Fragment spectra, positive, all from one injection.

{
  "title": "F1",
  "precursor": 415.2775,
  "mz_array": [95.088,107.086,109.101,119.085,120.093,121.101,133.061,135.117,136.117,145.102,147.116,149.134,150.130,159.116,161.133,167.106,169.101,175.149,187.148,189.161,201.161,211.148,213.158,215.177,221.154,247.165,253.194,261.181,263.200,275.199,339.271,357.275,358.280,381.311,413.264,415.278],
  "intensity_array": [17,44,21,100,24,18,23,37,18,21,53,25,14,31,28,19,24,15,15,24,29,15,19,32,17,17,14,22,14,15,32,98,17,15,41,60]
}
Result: Likely formula C24H40O4 ([M+Na]+, ion C24H40NaO4+). This scan alone may not settle the call. Estimated probability 0.92. Elutes at 467 s.
Peaks:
  107.086 C8H11+
  109.101 C8H13+
  119.085 C9H11+
  121.101 C9H13+
  133.061 C7H10NaO+
  135.117 C10H15+
  145.102 C11H13+
  147.116 C11H15+
  149.134 C11H17+
  159.116 C12H15+
  161.133 C12H17+
  167.106 C10H15O2+
  169.101 C13H13+
  175.149 C13H19+
  187.148 C14H19+
  211.148 C16H19+
  221.154 C14H21O2+
  247.165 C14H24NaO2+
  263.200 C17H27O2+
  415.278 C24H40NaO4+ (precursor)
Structure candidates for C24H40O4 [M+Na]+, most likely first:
  Deoxycholic acid, CC(CCC(=O)O)C1CCC2C3CCC4CC(O)CCC4(C)C3CC(O)C12C, p=23%
  1beta,3alpha-Dihydroxy-5beta-cholan-24-oic Acid, CC(CCC(=O)O)C1CCC2C3CCC4CC(O)CC(O)C4(C)C3CCC12C, p=9%
  CC(CCC(=O)O)C1CCC2C3CCC4CC(O)CCC4(C)C3C(O)CC12C, p=7%
  3beta,4beta-Dihydroxy-5beta-cholan-24-oic acid, CC(CCC(=O)O)C1CCC2C3CCC4C(O)C(O)CCC4(C)C3CCC12C, p=7%
  ChenoDeoxyCholic acid, CC(CCC(=O)O)C1CCC2C3C(O)CC4CC(O)CCC4(C)C3CCC12C, p=6%
  other, p=48%

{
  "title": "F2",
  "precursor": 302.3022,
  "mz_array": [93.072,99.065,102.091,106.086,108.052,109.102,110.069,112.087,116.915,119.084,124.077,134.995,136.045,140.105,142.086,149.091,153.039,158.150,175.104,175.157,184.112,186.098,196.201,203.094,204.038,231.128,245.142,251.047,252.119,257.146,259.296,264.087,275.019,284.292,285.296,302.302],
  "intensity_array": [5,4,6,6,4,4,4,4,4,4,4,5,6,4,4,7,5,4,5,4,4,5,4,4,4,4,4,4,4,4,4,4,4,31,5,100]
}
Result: Tentative composition C18H40NO2+. Elutes at 480 s.

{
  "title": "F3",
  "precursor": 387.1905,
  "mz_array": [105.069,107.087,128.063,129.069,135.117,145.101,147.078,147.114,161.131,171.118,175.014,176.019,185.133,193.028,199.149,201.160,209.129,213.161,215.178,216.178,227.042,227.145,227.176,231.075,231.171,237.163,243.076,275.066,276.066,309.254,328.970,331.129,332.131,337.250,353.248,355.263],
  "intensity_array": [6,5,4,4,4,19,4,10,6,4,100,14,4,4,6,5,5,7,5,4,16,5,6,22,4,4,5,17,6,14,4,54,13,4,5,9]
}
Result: Tentative composition C19H32O6P+. Estimated probability 0.66. Elutes at 475 s.
Peaks:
  105.069 C8H9+
  129.069 C10H9+
  135.117 C10H15+
  145.101 C11H13+
  147.078 C10H11O+
  161.131 C12H17+
  171.118 C13H15+
  175.014 C6H8O4P+
  185.133 C14H17+
  199.149 C15H19+
  209.129 C9H22O3P+
  213.161 C16H21+
  215.178 C16H23+
  231.075 C10H16O4P+
  231.171 C16H23O+
  237.163 C18H21+
  243.076 C11H16O4P+
  275.066 C11H16O6P+
  331.129 C15H24O6P+ (loss of C4H8)
Structure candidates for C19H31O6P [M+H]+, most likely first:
  CC(C)(C)c1ccc(OP2(=O)OCC(CO)(CO)CO2)c(C(C)(C)C)c1 (in silico), p=18%
  other, p=82%

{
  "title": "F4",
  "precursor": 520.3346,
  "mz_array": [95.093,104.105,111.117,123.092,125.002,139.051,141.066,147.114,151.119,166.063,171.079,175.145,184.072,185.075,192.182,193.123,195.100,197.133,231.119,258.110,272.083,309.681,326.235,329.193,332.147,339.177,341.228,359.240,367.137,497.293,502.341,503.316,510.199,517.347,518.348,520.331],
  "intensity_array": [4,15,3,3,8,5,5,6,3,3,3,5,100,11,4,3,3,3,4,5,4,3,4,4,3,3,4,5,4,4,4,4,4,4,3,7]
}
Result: Tentatively the lipid LPC 18:2 (C26H50NO7P, [M+H]+). This scan alone may not settle the call. Estimated probability 0.53. Elutes at 533 s.
Peaks:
  104.105 C5H14NO+
  139.051 C4H12O3P+
  141.066 C4H14O3P+
  175.145 C13H19+
  184.072 C5H15NO4P+

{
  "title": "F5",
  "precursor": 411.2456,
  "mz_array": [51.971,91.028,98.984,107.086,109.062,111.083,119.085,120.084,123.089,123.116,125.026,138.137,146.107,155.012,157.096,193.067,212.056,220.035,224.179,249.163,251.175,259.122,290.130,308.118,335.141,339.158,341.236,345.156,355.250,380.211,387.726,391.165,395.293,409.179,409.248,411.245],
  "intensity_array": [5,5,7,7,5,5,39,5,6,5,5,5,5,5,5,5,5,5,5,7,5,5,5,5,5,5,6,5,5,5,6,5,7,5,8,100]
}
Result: Tentative composition C24H36NaO4+. This ion alone may not settle the call. Elutes at 482 s.

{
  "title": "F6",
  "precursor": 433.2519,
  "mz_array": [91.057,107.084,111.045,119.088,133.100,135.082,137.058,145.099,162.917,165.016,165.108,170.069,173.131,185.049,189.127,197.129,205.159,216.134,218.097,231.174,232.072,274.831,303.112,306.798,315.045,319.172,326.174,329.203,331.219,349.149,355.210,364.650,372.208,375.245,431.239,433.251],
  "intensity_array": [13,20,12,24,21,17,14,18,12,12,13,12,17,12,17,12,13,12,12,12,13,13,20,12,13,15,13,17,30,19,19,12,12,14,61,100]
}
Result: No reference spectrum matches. Candidate ion formulas, none certain: C24H37N2O3S+ (score 0.09, explains 87%). By mass alone: 111.045 C6H7O2+. Elutes at 533 s.

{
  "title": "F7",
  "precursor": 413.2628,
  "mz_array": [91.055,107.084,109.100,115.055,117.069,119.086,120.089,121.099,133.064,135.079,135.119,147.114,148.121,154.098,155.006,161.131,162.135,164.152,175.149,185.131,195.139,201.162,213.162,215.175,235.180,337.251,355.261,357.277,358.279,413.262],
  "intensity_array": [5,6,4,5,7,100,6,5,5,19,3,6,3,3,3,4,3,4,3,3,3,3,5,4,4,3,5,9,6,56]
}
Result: Likely formula C24H38O4 ([M+Na]+, ion C24H38NaO4+). Estimated probability 0.73. Elutes at 507 s.
Peaks:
  91.055 C7H7+
  115.055 C9H7+
  119.086 C9H11+
  133.064 C9H9O+
  413.262 C24H38NaO4+ (precursor)
Structure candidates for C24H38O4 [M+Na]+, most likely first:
  CC(CCC(=O)O)C1CCC2C3CC(=O)C4CC(O)CCC4(C)C3CCC12C, p=25%
  7alpha-hydroxy-3-oxo-5beta-cholan-24-oate, CC(CCC(=O)O)C1CCC2C3C(O)CC4CC(=O)CCC4(C)C3CCC12C, p=14%
  12alpha-hydroxy-3-oxo-5beta-cholan-24-oate, CC(CCC(=O)O)C1CCC2C3CCC4CC(=O)CCC4(C)C3CC(O)C12C, p=14%
  other, p=47%

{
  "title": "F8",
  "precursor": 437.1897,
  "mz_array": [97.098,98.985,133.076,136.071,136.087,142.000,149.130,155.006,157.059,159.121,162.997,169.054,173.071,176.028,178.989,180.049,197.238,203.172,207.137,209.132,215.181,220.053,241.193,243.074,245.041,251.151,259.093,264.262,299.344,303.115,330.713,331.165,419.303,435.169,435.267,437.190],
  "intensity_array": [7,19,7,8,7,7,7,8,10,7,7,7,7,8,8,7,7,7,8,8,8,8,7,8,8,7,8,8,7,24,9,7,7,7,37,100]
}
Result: Tentative composition C24H30NaO6+. This ion alone may not settle the call. Elutes at 532 s.

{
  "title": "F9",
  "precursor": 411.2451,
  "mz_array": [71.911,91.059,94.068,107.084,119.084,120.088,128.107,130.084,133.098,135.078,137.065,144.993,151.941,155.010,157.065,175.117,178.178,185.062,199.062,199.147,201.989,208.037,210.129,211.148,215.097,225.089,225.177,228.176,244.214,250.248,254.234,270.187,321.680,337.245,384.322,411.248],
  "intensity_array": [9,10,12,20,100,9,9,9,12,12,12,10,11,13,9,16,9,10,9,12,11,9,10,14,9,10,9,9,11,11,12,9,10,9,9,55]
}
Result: Tentative composition C24H36NaO4+. This ion alone may not settle the call. Estimated probability 0.83. Elutes at 489 s.
Peaks:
  157.065 C11H9O+
  211.148 C16H19+
  337.245 C22H34NaO+ (loss of C2H2O3)
  411.248 C24H36NaO4+ (precursor)

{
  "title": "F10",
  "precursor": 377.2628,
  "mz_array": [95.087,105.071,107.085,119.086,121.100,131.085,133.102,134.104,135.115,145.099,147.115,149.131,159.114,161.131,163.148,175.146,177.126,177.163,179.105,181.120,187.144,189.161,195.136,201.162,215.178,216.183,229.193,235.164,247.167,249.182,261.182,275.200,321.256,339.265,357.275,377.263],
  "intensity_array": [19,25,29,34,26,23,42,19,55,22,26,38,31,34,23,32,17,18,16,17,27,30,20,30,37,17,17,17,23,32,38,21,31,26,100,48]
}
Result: Tentative composition C23H37O4+. Estimated probability 0.79. Elutes at 512 s.
Peaks:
  95.087 C7H11+
  107.085 C8H11+
  119.086 C9H11+
  121.100 C9H13+
  131.085 C10H11+
  133.102 C10H13+
  135.115 C10H15+
  145.099 C11H13+
  147.115 C11H15+
  149.131 C11H17+
  161.131 C12H17+
  163.148 C12H19+
  175.146 C13H19+
  177.126 C12H17O+
  177.163 C13H21+
  179.105 C11H15O2+
  181.120 C11H17O2+
  189.161 C14H21+
  195.136 C12H19O2+
  201.162 C15H21+
  215.178 C16H23+
  229.193 C17H25+
  247.167 C16H23O2+
  249.182 C16H25O2+
  261.182 C17H25O2+
  275.200 C18H27O2+
  377.263 C23H37O4+ (precursor)

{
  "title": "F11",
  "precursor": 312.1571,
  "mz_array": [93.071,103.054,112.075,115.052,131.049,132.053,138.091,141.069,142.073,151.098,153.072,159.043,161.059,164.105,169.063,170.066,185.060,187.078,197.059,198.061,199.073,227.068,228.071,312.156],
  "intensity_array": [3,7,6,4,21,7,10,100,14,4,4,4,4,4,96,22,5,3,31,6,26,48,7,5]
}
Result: [M+H]+ of C19H21NO3; best candidate, uncertain: Piperettine, O=C(C=CC=CC=Cc1ccc2c(c1)OCO2)N1CCCCC1. This scan alone may not settle the call. Estimated probability 0.51. Elutes at 510 s.
Peaks:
  103.054 C8H7+
  112.075 C6H10NO+
  131.049 C9H7O+
  138.091 C8H12NO+
  141.069 C11H9+
  161.059 C10H9O2+
  169.063 C12H9O+
  185.060 C12H9O2+
  197.059 C13H9O2+
  199.073 C13H11O2+
  227.068 C14H11O3+ (loss of C5H11N)
  312.156 C19H22NO3+ (precursor)
Structure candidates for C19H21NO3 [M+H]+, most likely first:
  Piperettine, O=C(C=CC=CC=Cc1ccc2c(c1)OCO2)N1CCCCC1, p=51%
  other, p=49%

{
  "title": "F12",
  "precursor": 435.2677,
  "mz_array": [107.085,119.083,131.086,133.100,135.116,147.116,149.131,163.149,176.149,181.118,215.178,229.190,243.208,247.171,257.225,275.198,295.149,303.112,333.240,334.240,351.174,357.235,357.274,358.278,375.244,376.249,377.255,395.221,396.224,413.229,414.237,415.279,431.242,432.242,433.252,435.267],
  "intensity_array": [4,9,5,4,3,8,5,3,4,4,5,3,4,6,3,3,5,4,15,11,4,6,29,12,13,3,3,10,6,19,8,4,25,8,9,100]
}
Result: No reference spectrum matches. No confident formula. Losses from the precursor: C2H4O2 to 375.244. By mass alone: 163.149 C12H19+. Elutes at 504 s.

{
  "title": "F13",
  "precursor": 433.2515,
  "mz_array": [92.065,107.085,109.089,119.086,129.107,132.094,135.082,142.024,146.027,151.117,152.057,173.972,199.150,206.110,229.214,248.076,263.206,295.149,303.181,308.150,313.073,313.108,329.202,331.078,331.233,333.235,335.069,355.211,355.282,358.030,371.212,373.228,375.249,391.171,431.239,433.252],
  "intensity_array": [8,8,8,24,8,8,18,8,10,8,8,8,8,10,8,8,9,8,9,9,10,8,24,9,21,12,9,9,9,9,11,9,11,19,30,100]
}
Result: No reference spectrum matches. No confident formula. Losses from the precursor: C2H4O2 to 373.228. Elutes at 531 s.

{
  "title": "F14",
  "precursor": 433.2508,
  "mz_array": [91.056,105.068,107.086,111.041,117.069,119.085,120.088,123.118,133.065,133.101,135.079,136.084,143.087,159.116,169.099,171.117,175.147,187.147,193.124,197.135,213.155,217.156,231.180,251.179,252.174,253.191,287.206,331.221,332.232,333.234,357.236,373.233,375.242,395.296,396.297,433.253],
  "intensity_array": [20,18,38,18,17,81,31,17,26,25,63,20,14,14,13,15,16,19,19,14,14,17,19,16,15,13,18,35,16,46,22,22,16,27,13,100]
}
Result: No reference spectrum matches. Candidate ion formulas, none certain: C24H37N2O3S+ (score 0.09, explains 91%). By mass alone: 123.118 C9H15+, 107.086 C8H11+. Elutes at 480 s.

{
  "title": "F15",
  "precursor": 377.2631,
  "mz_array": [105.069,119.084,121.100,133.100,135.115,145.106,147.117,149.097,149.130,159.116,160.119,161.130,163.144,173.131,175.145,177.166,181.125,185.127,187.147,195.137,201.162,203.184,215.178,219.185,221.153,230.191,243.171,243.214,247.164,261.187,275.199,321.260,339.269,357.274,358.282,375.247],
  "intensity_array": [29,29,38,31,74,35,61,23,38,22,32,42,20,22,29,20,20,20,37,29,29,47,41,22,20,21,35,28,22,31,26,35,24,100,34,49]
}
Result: Tentative composition C23H37O4+. Elutes at 526 s.

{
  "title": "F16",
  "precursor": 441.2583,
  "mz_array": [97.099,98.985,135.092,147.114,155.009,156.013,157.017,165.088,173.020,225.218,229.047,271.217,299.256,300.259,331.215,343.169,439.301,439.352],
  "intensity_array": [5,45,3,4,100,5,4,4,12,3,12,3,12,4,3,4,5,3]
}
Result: Tentative composition C20H42O8P+. Estimated probability 0.57. Elutes at 536 s.
Peaks:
  97.099 C7H13+
  98.985 H4O4P+
  155.009 C3H8O5P+
  173.020 C3H10O6P+
  299.256 C18H35O3+

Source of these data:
Organism or sample type: Homo sapiens
Mass spectrometer: maXis
Study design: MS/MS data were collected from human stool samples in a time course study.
Method: maXis instrument, MS/MS
Material: stool
Data set: Human Stool Study from Human Stool
Repository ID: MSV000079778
